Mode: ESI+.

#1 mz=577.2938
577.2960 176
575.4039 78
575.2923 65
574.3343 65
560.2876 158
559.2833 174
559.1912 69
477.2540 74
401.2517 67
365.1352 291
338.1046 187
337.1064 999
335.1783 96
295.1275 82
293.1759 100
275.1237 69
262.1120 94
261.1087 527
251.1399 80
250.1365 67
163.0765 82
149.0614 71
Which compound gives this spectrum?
Best ion formula, uncertain: C38H41O5+. Another ion of the same compound would help confirm this. Confidence 0.62. RT 343 s.
Assigned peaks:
- m/z 293.1759 C17H25O4+
- m/z 335.1783 C26H23+
- m/z 337.1064 C20H17O5+
- m/z 559.2833 C38H39O4+ loss of H2O
- m/z 577.2960 precursor

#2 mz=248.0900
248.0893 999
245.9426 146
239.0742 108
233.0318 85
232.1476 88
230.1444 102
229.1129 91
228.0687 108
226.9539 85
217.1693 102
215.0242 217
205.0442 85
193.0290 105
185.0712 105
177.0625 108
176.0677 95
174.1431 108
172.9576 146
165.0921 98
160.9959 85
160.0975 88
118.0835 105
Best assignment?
Best ion formula, uncertain: C11H15NNaO4+. Another ion of the same compound would help confirm this. Much of the strong signal is not assigned to this ion. RT 143 s.

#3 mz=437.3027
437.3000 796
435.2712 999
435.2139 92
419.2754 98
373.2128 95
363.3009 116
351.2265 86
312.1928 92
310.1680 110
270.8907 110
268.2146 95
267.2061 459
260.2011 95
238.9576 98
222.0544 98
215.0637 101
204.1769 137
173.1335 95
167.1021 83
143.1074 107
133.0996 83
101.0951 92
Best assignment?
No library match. No formula scored well. Losses from the precursor: C2H2O3 to 363.3009. By mass alone: 143.1074 C8H15O2+. RT 269 s.

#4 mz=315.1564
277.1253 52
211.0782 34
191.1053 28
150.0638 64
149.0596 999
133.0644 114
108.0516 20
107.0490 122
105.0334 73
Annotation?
[M+H]+ of C19H22O4; probably Platyphyllonol, O=C(CCc1ccc(O)cc1)CC(O)CCc1ccc(O)cc1 or a near isomer. Confidence 0.80. RT 211 s.
Candidates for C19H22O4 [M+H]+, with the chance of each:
- Platyphyllonol, O=C(CCc1ccc(O)cc1)CC(O)CCc1ccc(O)cc1 (0.35)
- other (0.65)
Assigned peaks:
- m/z 105.0334 C7H5O+
- m/z 107.0490 C7H7O+
- m/z 133.0644 C9H9O+
- m/z 149.0596 C9H9O2+

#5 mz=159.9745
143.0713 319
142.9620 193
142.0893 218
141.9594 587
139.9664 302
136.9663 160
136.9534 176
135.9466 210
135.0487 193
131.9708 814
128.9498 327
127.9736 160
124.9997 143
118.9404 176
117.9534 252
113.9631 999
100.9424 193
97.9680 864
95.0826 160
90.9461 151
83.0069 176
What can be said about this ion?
Reads as inorganic or metal-containing ion. Confidence 0.65. RT 743 s.

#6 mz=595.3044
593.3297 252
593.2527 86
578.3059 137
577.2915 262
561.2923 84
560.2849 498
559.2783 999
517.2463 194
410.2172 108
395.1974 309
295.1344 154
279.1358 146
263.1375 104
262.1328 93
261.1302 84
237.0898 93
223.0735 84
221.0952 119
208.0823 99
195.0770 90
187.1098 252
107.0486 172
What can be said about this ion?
Best ion formula, uncertain: C38H43O6+. A better scan would help confirm this. RT 343 s.

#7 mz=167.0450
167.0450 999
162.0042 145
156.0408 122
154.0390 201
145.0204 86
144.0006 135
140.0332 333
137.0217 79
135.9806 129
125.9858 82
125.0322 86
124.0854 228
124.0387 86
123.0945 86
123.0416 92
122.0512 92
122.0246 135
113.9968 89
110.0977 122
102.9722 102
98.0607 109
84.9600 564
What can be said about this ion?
The ion is C7H7N2O3+. A better scan would help confirm this. Much of the strong signal is not assigned to this ion. RT 41 s.

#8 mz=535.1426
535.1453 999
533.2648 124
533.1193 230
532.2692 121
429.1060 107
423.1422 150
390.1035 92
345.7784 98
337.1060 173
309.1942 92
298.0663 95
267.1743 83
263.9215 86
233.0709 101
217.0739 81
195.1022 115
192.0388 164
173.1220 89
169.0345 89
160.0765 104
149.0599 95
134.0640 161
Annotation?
Best ion formula, uncertain: C23H28NaO13+. A better scan would help confirm this. RT 157 s.

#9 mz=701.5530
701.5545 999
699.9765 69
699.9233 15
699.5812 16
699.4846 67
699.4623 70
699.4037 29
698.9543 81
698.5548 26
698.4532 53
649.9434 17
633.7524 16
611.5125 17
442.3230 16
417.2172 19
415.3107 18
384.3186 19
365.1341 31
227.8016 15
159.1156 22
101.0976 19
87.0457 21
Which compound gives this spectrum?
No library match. No formula scored well. RT 561 s.

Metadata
Sample origin: Homo sapiens
Acquired on: maXis
Sample: material: feces
Data set: Danone fermentation study
